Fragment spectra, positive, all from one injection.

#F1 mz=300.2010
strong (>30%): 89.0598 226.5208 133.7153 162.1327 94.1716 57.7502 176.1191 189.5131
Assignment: Ion formula probably C12H30NO7+. This scan alone may not settle the call. Much of the strong signal is not assigned to this ion. Eluted at 6.1 min. Energy setting: 50.

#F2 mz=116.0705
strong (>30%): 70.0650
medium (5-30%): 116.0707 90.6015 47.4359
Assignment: Ion C5H10NO2+, likely [M+H]+ of C5H9NO2; structure open. This scan alone may not settle the call. (p = 0.78). Eluted at 6.1 min. Energy setting: 50.
Chance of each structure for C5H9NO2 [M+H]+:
  0.33 Proline, O=C(O)C1CCCN1
  0.67 none of these
Assigned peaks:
  m/z 116.0707 C5H10NO2+ (precursor)
  m/z 70.0650 C4H8N+ loss of CH2O2

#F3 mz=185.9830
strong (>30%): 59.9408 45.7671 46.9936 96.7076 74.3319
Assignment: Reads as inorganic or metal-containing ion. This scan alone may not settle the call. (p = 0.78) The spectrum may be mixed. Eluted at 6.1 min. Energy setting: 50.

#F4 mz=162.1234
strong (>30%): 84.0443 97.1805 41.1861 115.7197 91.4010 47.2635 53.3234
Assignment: The ion is C6H16N3O2+. This scan alone may not settle the call. Much of the strong signal is not assigned to this ion. Eluted at 6.1 min. Energy setting: 50.

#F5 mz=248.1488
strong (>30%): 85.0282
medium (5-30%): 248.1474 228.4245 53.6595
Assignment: The ion is C11H22NO5+. This scan alone may not settle the call. (p = 0.97). Eluted at 6.1 min. Energy setting: 50.
Assigned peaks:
  m/z 248.1474 C11H22NO5+ (precursor)
  m/z 85.0282 C4H5O2+

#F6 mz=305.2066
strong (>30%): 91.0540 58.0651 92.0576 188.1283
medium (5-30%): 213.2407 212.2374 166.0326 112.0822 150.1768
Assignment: Ion formula probably C14H29N2O5+. (p = 0.50) The spectrum may be mixed. Eluted at 6.1 min. Energy setting: 50.
Assigned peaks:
  m/z 188.1283 C9H18NO3+
  m/z 91.0540 C7H7+
  m/z 58.0651 C3H8N+

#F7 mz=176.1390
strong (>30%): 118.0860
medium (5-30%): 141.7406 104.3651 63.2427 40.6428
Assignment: The ion is C7H18N3O2+. This scan alone may not settle the call. (p = 0.95). Eluted at 6.1 min. Energy setting: 50.
Assigned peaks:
  m/z 118.0860 C5H12NO2+ loss of C2H6N2

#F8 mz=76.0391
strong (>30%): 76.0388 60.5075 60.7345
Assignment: The ion is C2H6NO2+. This scan alone may not settle the call. Much of the strong signal is not assigned to this ion. Eluted at 6.1 min. Energy setting: 50.

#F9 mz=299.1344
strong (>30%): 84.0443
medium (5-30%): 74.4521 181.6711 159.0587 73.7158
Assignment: Ion formula probably C12H19N4O5+. This ion alone may not settle the call. (p = 0.79). Eluted at 6.1 min. Energy setting: 50.
Assigned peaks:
  m/z 84.0443 C4H6NO+

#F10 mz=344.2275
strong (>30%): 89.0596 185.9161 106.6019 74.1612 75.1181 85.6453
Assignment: Ion formula probably C14H34NO8+. This scan alone may not settle the call. Much of the strong signal is not assigned to this ion. Eluted at 6.1 min. Energy setting: 50.

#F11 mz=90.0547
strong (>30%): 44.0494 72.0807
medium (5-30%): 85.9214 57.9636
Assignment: Ion C3H8NO2+, likely [M+H]+ of C3H7NO2; structure open. (p = 0.84). Eluted at 6.1 min. Energy setting: 50.
Chance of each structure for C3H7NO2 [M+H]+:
  0.34 beta-Alanine, NCCC(=O)O
  0.66 none of these
Assigned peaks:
  m/z 44.0494 C2H6N+ loss of CH2O2

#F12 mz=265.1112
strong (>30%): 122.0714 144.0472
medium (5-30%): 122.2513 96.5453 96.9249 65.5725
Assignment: The ion is C12H17N4OS+. (p = 0.95). Eluted at 6.1 min. Energy setting: 50.
Assigned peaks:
  m/z 144.0472 C6H10NOS+
  m/z 122.0714 C6H8N3+

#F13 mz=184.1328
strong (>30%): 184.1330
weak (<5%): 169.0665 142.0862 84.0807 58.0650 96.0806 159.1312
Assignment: The ion is C10H18NO2+. (p = 0.98). Eluted at 6.1 min. Energy setting: 50.
Assigned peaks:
  m/z 184.1330 C10H18NO2+ (precursor)
  m/z 142.0862 C7H12NO2+ loss of C3H6
  m/z 96.0806 C6H10N+ loss of C4H8O2
  m/z 84.0807 C5H10N+
  m/z 58.0650 C3H8N+

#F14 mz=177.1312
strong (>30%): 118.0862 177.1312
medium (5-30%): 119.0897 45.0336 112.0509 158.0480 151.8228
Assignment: Ion C8H18NO3+, likely [M+H]+ of C8H17NO3; structure open. What was isolated is the M+1 isotope of that ion. (p = 0.79) The spectrum may be mixed. Eluted at 6.1 min. Energy setting: 50.

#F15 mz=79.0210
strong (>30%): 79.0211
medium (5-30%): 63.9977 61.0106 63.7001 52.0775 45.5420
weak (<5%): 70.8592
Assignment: [M+H]+ of C2H6OS; a weak lead is Dimethyl sulfoxide, C[S+](C)[O-] or something close to it. (p = 0.65). Eluted at 6.1 min. Energy setting: 50.
Chance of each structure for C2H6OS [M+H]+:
  0.34 Dimethyl sulfoxide, C[S+](C)[O-]
  0.18 2-Mercaptoethanol, OCCS
  0.48 none of these
Assigned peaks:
  m/z 79.0211 C2H7OS+ (precursor)
  m/z 61.0106 C2H5S+ loss of H2O

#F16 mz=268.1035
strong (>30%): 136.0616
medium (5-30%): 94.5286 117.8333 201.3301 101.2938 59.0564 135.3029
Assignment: The ion is C10H14N5O4+. This scan alone may not settle the call. (p = 0.98). Eluted at 6.1 min. Energy setting: 50.
Chance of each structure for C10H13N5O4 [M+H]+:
  0.25 2-(hydroxymethyl)-5-(2-imino-1H-purin-9-yl)oxolane-3,4-diol, N=c1nc2c(c[nH]1)ncn2C1OC(CO)C(O)C1O
  0.08 2-(6-aminopurin-9-yl)oxane-3,4,5-triol, Nc1ncnc2c1ncn2C1OCC(O)C(O)C1O
  0.07 Adenosine, Nc1ncnc2c1ncn2C1OC(CO)C(O)C1O
  0.04 Nc1nncc2c1ncn2C1OC(CO)C(O)C1O
  0.56 none of these
Assigned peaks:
  m/z 136.0616 C5H6N5+

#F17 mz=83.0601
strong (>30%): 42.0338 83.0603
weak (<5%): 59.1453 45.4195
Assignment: The ion is C4H7N2+. This scan alone may not settle the call. (p = 0.98). Eluted at 6.1 min. Energy setting: 50.
Assigned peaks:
  m/z 83.0603 C4H7N2+ (precursor)
  m/z 42.0338 C2H4N+ loss of C2H3N

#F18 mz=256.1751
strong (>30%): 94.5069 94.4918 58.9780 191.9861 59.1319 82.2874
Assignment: The ion is C10H26NO6+. This ion alone may not settle the call. Much of the strong signal is not assigned to this ion. Eluted at 6.1 min. Energy setting: 50.

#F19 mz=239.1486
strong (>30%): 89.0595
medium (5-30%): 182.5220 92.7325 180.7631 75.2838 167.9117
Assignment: Tentatively pentaethylene glycol, OCCOCCOCCOCCOCCO (C10H22O6, [M+H]+). This scan alone may not settle the call. (p = 0.61). Eluted at 6.1 min. Energy setting: 50.
Chance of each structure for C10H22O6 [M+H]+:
  0.61 pentaethylene glycol, OCCOCCOCCOCCOCCO
  0.39 none of these
Assigned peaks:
  m/z 89.0595 C4H9O2+

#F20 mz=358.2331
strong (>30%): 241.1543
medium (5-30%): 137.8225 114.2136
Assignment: Ion formula probably C17H32N3O5+. This scan alone may not settle the call. (p = 0.87). Eluted at 6.1 min. Energy setting: 50.
Assigned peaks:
  m/z 241.1543 C12H21N2O3+

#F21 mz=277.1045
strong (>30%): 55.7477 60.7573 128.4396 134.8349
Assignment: The ion is C10H22KO6+. This ion alone may not settle the call. Much of the strong signal is not assigned to this ion. Eluted at 6.1 min. Energy setting: 50.

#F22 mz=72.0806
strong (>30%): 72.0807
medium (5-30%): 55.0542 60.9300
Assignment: The ion is C4H10N+. This scan alone may not settle the call. (p = 0.98). Eluted at 6.1 min. Energy setting: 50.
Assigned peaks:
  m/z 72.0807 C4H10N+ (precursor)
  m/z 55.0542 C4H7+ loss of NH3

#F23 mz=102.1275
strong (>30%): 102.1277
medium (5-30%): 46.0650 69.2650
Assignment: [M+H]+ of C6H15N, probably Triethylamine, CCN(CC)CC. This scan alone may not settle the call. (p = 0.76). Eluted at 6.1 min. Energy setting: 50.
Chance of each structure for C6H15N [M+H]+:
  0.76 Triethylamine, CCN(CC)CC
  0.24 none of these
Assigned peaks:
  m/z 102.1277 C6H16N+ (precursor)
  m/z 46.0650 C2H8N+ loss of C4H8

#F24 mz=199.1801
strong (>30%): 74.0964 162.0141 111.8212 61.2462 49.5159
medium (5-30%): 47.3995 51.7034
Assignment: The ion is C11H23N2O+. This scan alone may not settle the call. Much of the strong signal is not assigned to this ion. Eluted at 6.1 min. Energy setting: 50.

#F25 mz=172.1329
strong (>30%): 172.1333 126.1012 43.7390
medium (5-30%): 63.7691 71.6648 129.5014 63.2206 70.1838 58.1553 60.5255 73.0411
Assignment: The ion is C9H18NO2+. This scan alone may not settle the call. Much of the strong signal is not assigned to this ion. Eluted at 6.1 min. Energy setting: 50.

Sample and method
Instrument: Thermo Orbitrap Exploris 240
Run type: pooled QC
Run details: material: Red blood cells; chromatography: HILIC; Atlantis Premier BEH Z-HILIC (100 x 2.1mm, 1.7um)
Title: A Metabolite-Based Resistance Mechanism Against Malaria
